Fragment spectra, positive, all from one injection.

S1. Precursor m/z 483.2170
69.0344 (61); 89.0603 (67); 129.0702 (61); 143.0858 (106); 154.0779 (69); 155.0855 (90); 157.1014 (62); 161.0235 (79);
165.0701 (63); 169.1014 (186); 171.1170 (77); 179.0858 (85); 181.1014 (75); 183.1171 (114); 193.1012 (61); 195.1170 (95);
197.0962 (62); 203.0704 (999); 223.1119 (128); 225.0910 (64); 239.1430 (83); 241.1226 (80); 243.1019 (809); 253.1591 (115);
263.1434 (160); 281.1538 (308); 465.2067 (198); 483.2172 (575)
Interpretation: Reads as calcium adduct ion (CaC17H39N4O7S+). Collision energy 27.5.

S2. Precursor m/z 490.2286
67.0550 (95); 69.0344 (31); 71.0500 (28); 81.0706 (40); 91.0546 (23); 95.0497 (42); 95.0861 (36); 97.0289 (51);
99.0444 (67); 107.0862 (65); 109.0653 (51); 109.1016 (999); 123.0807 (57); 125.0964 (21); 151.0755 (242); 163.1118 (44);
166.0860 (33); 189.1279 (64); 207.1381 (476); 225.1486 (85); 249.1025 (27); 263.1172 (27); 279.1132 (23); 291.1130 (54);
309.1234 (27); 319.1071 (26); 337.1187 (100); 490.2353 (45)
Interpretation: Assigned ions: 207.1381 C13H19O2+, 151.0755 C9H11O2+, 109.1016 C8H13+. Ion C22H36NO11+, likely [M+NH4]+ of C22H32O11; structure open. Collision energy 27.5.

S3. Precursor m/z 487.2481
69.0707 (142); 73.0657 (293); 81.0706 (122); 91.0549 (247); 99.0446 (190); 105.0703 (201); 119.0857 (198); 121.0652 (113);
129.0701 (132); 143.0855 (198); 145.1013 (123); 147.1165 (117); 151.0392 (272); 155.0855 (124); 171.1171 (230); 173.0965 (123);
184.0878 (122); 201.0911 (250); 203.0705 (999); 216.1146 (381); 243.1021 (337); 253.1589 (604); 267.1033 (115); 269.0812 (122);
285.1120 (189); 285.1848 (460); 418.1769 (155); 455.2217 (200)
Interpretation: Mass differences fit CH4O to 455.2217. Ranked ion formulas (unconfirmed): C31H35O5+, score 0.75. If C31H35O5+: assigned ions: 285.1848 C19H25O2+, 253.1589 C18H21O+, 243.1021 C15H15O3+, 203.0705 C12H11O3+, 151.0392 C8H7O3+, 73.0657 C4H9O+. Collision energy 27.5.

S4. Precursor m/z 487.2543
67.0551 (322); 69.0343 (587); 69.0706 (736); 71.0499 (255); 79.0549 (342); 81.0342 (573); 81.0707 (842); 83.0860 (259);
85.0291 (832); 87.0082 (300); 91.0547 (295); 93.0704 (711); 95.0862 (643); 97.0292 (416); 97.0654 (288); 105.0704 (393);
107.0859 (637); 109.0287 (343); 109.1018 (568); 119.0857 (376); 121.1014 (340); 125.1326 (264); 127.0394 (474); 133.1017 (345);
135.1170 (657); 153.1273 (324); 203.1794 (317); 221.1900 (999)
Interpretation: Main product ions: 221.1900 C15H25O+, 85.0291 C4H5O2+, 81.0707 C6H9+, 69.0706 C5H9+. Ion formula probably C24H39O10+. Collision energy 27.5.

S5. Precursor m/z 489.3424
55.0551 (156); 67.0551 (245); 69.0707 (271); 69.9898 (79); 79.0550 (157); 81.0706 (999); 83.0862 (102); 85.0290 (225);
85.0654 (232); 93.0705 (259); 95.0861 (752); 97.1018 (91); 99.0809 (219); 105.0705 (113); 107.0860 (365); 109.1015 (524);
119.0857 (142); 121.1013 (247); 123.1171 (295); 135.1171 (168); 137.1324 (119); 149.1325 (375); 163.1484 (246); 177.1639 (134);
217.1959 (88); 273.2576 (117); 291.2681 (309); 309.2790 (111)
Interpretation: Mass differences fit C6H12O6 to 309.2790. Assigned ions: 149.1325 C11H17+, 109.1015 C8H13+, 95.0861 C7H11+, 81.0706 C6H9+. Ion C26H49O8+, likely [M+H]+ of C26H48O8; structure open. Collision energy 27.5.

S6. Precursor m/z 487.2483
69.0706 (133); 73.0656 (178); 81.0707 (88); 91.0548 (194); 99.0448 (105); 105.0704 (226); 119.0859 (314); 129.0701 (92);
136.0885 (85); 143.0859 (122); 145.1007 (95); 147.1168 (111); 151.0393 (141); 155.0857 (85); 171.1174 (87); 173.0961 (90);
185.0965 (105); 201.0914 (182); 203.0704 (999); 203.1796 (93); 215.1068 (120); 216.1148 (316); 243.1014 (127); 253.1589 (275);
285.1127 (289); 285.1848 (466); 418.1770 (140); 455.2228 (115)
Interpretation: Mass differences fit CH4O to 455.2228. Ranked ion formulas (unconfirmed): C31H35O5+, score 0.76. If C31H35O5+: fragment formulas: 285.1848 C19H25O2+, 285.1127 C17H17O4+, 253.1589 C18H21O+, 203.0704 C12H11O3+, 119.0859 C9H11+, 105.0704 C8H9+. Collision energy 27.5.

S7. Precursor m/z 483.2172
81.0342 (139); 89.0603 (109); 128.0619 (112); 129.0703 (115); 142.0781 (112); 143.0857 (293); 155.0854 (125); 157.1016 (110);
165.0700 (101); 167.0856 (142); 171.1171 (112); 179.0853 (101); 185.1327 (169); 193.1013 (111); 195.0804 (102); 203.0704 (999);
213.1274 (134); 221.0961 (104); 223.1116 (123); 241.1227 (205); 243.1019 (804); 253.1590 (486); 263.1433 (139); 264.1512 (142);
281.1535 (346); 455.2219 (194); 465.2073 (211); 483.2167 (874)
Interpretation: Reads as calcium adduct ion (CaC17H39N4O7S+). Collision energy 27.5.

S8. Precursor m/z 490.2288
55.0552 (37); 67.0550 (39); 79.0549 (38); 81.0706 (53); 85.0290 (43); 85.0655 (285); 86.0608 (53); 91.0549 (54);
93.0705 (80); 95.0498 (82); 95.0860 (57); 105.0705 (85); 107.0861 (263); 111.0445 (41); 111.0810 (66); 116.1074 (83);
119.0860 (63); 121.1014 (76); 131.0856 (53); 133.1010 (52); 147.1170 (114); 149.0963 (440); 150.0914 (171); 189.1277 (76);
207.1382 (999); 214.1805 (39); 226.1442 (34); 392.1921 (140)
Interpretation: Peaks explained: 392.1921 C17H30NO9+, 207.1382 C13H19O2+, 150.0914 C9H12NO+, 149.0963 C10H13O+, 107.0861 C8H11+, 85.0655 C5H9O+. Ion C22H36NO11+, likely [M+NH4]+ of C22H32O11; structure open. Collision energy 27.5.

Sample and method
Study organism: Amorpha fruticosa
Mass spectrometer: Q Exactive
Data set: Reference metabolome of Amorpha fruticosa, several tissues, redundant spectra removed
